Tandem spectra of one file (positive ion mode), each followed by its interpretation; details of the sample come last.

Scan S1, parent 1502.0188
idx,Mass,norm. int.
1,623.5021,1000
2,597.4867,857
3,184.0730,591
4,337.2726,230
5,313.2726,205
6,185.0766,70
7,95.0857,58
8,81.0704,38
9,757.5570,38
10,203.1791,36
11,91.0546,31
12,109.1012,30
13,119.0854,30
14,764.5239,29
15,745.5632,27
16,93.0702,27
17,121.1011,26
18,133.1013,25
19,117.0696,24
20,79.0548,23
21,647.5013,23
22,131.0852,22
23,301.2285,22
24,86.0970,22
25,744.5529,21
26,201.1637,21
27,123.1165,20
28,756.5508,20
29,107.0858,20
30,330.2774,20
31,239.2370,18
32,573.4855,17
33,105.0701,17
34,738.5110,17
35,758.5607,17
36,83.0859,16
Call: Best ion formula, uncertain: C82H148N2NaO16P2+. This ion alone may not settle the call. Much of the strong signal is not assigned to this ion. Observed at 8.2 min. CE 25.

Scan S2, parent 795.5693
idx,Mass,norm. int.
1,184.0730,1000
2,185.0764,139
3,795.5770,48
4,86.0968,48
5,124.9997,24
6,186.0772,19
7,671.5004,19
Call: Best ion formula, uncertain: C45H81NO8P+. Observed at 8.4 min. CE 25.

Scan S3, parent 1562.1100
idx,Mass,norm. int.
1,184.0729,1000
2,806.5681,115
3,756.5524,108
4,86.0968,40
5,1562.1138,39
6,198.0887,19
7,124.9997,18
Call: Best ion formula, uncertain: C86H160N2NaO16P2+. Observed at 8.4 min. CE 25.
Peak assignments: 1562.1138 precursor; 86.0968 C5H12N+

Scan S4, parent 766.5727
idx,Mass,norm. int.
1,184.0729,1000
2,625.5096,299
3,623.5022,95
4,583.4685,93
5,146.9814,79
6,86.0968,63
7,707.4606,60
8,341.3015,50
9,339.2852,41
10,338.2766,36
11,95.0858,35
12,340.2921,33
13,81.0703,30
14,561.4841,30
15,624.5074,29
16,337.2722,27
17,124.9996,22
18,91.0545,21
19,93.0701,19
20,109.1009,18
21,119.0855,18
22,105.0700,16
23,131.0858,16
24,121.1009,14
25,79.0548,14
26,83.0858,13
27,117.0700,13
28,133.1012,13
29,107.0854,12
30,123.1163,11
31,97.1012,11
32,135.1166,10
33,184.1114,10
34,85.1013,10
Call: Composition C44H81NO7P+; not identified further. Class: Glycerophospholipids. A better scan would help confirm this. The spectrum may be mixed. Observed at 8.2 min. CE 25.
Peak assignments: 583.4685 C31H68O7P+ (C13H13N lost); 184.0729 C5H15NO4P+; 86.0968 C5H12N+

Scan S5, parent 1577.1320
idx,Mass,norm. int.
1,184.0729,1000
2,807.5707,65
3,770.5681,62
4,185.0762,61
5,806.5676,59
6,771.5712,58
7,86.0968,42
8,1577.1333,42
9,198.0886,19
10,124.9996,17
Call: Likely the lipid PC 36:5 (C44H78NO8P, [2M+NH4]+). This ion alone may not settle the call. Observed at 8.4 min. CE 25.
Peak assignments: 1577.1333 precursor; 86.0968 C5H12N+

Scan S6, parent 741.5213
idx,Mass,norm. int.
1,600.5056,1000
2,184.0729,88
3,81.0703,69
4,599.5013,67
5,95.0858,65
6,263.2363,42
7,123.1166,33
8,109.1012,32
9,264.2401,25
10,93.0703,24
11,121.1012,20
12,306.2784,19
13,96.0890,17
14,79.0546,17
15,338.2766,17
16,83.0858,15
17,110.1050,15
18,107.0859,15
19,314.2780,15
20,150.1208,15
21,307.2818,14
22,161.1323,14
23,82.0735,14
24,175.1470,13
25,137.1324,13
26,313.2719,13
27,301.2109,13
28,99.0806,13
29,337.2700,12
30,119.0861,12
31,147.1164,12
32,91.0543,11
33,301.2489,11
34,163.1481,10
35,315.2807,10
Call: Best ion formula, uncertain: C41H75NO8P+. The selected precursor is its M+1 isotope peak. Observed at 8.3 min. CE 25.

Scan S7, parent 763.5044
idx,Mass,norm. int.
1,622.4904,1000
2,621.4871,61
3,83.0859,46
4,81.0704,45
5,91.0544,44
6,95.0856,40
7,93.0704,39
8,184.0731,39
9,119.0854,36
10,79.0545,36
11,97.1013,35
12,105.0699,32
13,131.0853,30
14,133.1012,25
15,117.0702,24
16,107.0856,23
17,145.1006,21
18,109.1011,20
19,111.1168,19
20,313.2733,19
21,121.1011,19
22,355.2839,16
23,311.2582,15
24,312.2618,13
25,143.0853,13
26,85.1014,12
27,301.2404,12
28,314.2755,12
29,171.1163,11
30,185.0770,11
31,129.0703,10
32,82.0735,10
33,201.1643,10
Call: Neutral losses: C2H8NO4P to 622.4904. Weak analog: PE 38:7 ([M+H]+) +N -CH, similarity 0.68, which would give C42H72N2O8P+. Observed at 8.2 min. CE 25.

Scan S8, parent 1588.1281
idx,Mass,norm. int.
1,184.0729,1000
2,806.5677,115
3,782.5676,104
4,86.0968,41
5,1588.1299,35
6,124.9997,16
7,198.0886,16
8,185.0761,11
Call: Best ion formula, uncertain: C90H161N2O16P2+. Observed at 8.3 min. CE 25.
Peak assignments: 1588.1299 precursor; 184.0729 C5H15NO4P+; 86.0968 C5H12N+

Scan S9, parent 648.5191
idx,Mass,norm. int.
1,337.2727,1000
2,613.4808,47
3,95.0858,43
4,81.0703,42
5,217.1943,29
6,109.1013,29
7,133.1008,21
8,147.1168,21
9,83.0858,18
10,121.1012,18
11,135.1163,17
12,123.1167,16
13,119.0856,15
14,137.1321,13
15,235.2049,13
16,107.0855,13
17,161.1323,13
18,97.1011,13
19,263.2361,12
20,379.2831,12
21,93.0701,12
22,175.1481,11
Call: Best ion formula, uncertain: C39H70NO6+. A better scan would help confirm this. Observed at 8.5 min. CE 25.

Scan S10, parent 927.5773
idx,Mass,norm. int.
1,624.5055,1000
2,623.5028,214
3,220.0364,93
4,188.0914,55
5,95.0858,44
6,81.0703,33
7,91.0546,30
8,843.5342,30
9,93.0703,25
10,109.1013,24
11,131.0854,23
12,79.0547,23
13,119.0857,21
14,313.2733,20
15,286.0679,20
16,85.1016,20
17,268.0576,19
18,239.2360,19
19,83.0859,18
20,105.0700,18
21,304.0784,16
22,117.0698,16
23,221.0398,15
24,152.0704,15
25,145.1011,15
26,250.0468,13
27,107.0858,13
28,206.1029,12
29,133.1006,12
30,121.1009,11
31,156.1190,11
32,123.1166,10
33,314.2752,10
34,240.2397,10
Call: Likely formula C49H84NO13P ([M+H]+, ion C49H85NO13P+). Class: Glycerophospholipids. The selected precursor is its M+1 isotope peak. Observed at 8.3 min. CE 25.

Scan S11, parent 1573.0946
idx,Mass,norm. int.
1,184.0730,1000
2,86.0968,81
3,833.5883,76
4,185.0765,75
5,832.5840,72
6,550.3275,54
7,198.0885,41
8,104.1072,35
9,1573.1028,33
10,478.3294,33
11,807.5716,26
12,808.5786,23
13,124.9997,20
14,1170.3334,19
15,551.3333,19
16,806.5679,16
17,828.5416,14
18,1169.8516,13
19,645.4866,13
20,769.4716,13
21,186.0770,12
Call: Best ion formula, uncertain: C88H156N3O16P2+. Observed at 8.5 min. CE 25.
Peak assignments: 1573.1028 precursor; 86.0968 C5H12N+

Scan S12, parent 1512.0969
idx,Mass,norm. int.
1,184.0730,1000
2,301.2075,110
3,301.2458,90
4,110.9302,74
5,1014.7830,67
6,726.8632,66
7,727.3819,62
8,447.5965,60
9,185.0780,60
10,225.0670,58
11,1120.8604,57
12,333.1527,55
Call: Likely the lipid PC 34:3 (C42H78NO8P, [2M+H]+). This ion alone may not settle the call. Observed at 8.3 min. CE 25.
Peak assignments: 225.0670 C13H9N2O2+; 184.0730 C5H15NO4P+

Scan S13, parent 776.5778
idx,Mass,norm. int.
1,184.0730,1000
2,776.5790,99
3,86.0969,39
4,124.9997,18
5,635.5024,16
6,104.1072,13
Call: Likely the lipid PC 34:1;O (C42H82NO9P, [M+H]+). Observed at 8.4 min. CE 25.
Peak assignments: 776.5790 precursor; 184.0730 C5H15NO4P+

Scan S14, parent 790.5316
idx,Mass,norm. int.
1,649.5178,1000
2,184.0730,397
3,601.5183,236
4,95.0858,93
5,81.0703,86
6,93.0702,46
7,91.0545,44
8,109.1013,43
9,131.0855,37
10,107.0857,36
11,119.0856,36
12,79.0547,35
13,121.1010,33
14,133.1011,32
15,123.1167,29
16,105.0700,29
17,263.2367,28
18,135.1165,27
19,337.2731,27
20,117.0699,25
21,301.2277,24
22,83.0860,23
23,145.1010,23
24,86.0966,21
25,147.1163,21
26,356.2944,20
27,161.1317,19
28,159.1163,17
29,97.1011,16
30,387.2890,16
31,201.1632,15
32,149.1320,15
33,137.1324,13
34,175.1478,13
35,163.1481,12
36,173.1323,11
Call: Composition C45H77NO8P+; not identified further. Observed at 8.2 min. CE 25.

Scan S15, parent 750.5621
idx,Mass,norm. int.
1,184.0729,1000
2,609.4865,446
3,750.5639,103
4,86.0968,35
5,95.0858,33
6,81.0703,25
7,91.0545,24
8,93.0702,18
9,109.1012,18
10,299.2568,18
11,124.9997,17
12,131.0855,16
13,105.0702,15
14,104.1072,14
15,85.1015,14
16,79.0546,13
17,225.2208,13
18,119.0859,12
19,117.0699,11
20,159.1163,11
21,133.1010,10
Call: Best ion formula, uncertain: C40H81NO9P+. The spectrum may be mixed. Observed at 8.2 min. CE 25.
Peak assignments: 750.5639 precursor; 609.4865 C33H70O7P+ (C7H11NO2 lost); 184.0729 C5H15NO4P+

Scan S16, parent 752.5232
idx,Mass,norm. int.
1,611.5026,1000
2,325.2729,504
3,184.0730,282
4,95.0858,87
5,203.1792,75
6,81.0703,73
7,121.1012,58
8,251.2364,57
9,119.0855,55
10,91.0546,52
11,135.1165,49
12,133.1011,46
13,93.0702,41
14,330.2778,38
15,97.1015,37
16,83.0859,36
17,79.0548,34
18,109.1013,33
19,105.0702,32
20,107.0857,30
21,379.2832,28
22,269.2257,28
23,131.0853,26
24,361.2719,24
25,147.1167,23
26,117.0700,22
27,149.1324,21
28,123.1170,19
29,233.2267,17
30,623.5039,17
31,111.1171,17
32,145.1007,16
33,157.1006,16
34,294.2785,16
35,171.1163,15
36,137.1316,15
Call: Composition C42H75NO8P+; not identified further. Observed at 8.5 min. CE 25.

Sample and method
MS platform: Thermo Q Exactive Plus Orbitrap
Method: positive mode, reversed phase C18
Run type: pooled QC
Sample: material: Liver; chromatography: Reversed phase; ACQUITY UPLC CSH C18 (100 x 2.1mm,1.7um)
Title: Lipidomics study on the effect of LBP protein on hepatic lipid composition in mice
